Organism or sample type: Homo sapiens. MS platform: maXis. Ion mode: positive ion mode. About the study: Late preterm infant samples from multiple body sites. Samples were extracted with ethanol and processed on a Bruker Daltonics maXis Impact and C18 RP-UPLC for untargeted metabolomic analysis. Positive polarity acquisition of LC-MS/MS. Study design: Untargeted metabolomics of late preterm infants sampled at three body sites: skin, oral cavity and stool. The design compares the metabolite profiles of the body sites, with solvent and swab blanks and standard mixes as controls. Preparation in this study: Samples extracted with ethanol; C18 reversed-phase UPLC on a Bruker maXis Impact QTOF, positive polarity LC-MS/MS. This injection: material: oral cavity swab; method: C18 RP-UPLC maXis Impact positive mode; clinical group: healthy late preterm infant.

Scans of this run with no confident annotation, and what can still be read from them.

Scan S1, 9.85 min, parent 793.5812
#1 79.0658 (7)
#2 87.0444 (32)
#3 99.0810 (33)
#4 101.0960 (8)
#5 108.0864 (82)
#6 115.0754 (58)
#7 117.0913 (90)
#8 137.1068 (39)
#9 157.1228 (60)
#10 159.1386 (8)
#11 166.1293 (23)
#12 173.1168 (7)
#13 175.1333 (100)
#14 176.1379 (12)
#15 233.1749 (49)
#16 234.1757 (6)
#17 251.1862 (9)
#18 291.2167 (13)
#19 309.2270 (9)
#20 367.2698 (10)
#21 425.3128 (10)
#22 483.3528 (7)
By mass alone: 87.0444 C4H7O2+. Formula: undetermined. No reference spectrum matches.

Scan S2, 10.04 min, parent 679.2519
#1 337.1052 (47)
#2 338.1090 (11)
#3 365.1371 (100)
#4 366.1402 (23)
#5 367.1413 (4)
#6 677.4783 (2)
Formula candidates: C40H39O10+, score 0.12. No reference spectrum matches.

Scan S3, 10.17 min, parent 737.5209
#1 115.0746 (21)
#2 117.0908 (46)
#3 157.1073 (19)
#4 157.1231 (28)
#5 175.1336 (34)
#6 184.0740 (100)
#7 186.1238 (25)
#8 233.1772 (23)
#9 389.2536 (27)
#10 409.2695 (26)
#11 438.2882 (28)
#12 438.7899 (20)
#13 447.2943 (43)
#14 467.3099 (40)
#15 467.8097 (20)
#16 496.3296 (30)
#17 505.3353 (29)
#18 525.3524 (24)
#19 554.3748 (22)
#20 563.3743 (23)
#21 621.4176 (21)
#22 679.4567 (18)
A weak lead: SM 36:6;O3, C41H73N2O7P, [M+H]+. A better scan would help confirm this.

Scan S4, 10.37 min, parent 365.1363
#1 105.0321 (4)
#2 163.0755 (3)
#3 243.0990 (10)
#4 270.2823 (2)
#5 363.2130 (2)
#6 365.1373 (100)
Fragment formulas: 243.0990 C13H16NaO3+, 105.0321 C5H6NaO+. Best ion formula, uncertain: C20H22NaO5+.

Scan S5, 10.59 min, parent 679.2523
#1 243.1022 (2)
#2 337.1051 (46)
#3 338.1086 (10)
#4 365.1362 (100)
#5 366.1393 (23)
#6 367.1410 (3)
Formula candidates: C40H39O10+, score 0.21. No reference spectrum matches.

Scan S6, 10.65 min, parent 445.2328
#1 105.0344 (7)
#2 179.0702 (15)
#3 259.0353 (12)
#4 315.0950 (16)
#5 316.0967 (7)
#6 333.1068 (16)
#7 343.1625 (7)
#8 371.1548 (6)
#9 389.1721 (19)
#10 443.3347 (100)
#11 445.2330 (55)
Precursor loses C4H8 to 389.1721. Main product ions: 389.1721 C16H31NaO7P+, 333.1068 C12H23NaO7P+, 315.0950 C12H21NaO6P+, 259.0353 C8H13NaO6P+. Best ion formula, uncertain: C20H39NaO7P+.

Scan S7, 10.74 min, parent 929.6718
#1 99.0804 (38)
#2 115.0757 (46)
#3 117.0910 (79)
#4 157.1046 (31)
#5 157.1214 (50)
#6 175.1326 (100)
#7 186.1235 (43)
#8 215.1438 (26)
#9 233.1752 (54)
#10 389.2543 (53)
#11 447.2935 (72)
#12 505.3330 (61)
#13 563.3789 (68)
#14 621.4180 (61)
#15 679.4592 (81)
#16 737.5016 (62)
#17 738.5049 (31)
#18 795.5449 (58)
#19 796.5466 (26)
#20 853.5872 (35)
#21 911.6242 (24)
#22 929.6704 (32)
Formula: undetermined. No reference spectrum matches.

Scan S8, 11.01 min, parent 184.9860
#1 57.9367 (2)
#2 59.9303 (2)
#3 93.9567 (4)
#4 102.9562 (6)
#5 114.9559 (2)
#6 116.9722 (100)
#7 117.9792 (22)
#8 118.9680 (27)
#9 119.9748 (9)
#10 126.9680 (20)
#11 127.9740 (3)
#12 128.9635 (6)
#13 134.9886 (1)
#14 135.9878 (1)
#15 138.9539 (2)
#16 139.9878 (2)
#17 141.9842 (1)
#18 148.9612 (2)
Reads as inorganic or metal-containing ion.

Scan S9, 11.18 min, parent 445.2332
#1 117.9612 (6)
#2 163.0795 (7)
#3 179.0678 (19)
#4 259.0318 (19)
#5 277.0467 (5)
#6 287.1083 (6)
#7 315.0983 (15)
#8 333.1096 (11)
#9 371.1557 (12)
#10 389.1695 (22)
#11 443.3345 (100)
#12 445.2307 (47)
Precursor loses C4H8 to 389.1695. Peaks explained: 389.1695 C16H31NaO7P+, 333.1096 C12H23NaO7P+, 315.0983 C12H21NaO6P+, 179.0678 C8H12NaO3+. Best ion formula, uncertain: C20H39NaO7P+.

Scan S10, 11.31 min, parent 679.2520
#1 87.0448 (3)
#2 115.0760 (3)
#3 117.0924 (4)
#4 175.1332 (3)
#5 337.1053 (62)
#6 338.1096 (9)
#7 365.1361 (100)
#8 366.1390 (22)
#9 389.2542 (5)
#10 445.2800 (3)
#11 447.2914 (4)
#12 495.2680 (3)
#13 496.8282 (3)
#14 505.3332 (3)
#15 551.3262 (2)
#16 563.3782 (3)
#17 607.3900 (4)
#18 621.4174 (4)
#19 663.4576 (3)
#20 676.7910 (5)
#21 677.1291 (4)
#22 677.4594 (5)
Formula candidates: C40H39O10+, score 0.29. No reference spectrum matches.

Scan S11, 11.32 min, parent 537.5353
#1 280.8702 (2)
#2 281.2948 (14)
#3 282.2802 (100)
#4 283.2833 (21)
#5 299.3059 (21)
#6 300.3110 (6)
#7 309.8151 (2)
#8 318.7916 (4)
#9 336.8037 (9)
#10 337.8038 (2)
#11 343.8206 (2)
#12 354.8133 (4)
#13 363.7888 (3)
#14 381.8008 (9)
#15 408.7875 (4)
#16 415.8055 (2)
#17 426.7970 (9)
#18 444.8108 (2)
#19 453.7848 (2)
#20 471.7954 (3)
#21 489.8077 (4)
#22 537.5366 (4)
[M+H]+ of C34H68N2O2; a weak lead is N-[2-(hexadecanoylamino)ethyl]hexadecanamide, CCCCCCCCCCCCCCCC(=O)NCCNC(=O)CCCCCCCCCCCCCCC or something close to it. Class: Fatty Acyls. A better scan would help confirm this.
Structure candidates for C34H68N2O2 [M+H]+, most likely first: N-[2-(hexadecanoylamino)ethyl]hexadecanamide, CCCCCCCCCCCCCCCC(=O)NCCNC(=O)CCCCCCCCCCCCCCC, p=0.53 | something else, p=0.47

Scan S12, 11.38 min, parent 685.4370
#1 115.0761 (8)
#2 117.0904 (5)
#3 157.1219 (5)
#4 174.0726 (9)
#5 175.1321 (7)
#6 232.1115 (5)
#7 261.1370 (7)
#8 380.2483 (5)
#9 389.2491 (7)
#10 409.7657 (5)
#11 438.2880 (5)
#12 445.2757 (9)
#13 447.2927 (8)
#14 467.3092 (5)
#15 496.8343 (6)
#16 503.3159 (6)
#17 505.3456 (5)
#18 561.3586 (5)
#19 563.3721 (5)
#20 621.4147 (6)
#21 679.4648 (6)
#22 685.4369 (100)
Best ion formula, uncertain: C42H63NaO4P+. This ion alone may not settle the call.

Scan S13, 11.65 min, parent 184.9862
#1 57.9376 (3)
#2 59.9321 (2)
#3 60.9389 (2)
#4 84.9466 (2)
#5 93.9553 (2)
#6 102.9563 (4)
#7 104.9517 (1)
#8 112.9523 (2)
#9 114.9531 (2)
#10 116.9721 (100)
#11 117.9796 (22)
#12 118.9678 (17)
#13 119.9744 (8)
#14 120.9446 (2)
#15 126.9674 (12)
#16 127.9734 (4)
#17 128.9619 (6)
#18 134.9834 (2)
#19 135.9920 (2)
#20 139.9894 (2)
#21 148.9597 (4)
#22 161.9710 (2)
Reads as inorganic or metal-containing ion.

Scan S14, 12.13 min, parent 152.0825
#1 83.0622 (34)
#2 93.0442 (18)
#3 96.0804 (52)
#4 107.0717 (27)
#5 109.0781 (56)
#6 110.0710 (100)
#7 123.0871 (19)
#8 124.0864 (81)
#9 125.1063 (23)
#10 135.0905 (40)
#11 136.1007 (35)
Precursor loses HNCO to 109.0781. Fragment formulas: 124.0864 C6H10N3+, 110.0710 C5H8N3+, 109.0781 C6H9N2+. C7H10N3O+; most likely C7H9N3O as [M+H]+. No structure assigned.
Structure candidates for C7H11N3O2 [M+H-H2O]+, most likely first: 1-Methyl-L-histidine, Cn1cnc(CC(N)C(=O)O)c1, p=0.17 | something else, p=0.83

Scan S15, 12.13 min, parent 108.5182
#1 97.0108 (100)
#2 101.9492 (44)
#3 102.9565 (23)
Reads as inorganic or metal-containing ion. A better scan would help confirm this.

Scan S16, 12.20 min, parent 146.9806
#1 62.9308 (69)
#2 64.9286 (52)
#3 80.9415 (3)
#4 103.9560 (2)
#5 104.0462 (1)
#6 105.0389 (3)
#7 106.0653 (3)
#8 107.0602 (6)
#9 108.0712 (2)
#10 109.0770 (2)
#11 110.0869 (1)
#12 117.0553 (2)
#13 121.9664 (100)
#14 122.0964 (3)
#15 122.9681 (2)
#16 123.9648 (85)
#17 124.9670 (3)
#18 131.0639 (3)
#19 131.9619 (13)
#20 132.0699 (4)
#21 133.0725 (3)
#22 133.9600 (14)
Reads as inorganic or metal-containing ion.

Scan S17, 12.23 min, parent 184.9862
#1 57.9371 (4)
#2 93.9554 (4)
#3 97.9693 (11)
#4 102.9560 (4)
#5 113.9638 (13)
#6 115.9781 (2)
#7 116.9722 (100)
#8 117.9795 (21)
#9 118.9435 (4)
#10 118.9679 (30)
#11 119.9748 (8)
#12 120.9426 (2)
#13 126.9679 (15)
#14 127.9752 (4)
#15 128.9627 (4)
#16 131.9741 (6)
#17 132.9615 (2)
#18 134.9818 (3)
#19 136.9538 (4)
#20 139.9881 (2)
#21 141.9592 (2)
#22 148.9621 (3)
Reads as inorganic or metal-containing ion.

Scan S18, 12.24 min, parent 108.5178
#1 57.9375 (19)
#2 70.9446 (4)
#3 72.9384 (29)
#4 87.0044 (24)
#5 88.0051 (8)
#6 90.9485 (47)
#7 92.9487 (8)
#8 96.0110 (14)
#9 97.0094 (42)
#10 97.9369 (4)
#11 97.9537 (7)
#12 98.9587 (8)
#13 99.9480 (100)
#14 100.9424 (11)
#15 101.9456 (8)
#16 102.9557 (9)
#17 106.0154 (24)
Reads as inorganic or metal-containing ion. A better scan would help confirm this.

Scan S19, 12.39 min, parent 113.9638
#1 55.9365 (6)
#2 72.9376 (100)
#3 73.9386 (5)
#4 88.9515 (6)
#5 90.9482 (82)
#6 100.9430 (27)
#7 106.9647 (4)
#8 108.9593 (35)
Reads as inorganic or metal-containing ion.

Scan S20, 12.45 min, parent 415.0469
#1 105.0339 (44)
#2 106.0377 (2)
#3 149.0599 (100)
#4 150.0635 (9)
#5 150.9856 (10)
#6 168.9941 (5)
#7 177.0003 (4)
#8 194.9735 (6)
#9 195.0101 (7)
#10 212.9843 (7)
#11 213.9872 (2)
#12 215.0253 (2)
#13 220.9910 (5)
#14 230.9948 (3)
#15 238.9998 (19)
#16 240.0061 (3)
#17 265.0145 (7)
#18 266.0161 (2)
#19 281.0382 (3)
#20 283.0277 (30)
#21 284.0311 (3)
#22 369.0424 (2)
Formula candidates: C15H15N2O10S+, score 0.17. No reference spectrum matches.

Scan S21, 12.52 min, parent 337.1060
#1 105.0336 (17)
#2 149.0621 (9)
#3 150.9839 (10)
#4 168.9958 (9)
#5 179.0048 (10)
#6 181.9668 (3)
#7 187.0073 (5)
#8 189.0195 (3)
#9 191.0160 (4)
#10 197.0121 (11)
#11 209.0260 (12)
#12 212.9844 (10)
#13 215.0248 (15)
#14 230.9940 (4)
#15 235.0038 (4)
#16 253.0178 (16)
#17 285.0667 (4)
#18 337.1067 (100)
Best ion formula, uncertain: C18H18NaO5+. A better scan would help confirm this.
